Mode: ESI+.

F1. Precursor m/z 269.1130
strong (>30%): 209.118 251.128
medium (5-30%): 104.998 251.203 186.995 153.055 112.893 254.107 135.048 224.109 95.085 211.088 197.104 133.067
Fragments with one fitting formula: 153.055 C8H9O3+, 95.085 C7H11+. Observed at 0.5 min.

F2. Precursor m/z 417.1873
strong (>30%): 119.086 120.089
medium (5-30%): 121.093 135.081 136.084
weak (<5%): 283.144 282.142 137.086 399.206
Fragments with one fitting formula: 135.081 C9H11O+, 119.086 C9H11+. Observed at 0.7 min.

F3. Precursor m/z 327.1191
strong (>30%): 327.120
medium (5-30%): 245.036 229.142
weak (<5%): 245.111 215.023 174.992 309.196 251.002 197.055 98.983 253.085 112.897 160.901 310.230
Losses from the precursor: H3PO4 to 229.142. Observed at 0.5 min.

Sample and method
Species: Homo sapiens
Material: plasma
Clinical group: Diabetic
Method: reversed-phase LC-MS QTOF positive mode
Neuropathy: Neuropathy
Dataset: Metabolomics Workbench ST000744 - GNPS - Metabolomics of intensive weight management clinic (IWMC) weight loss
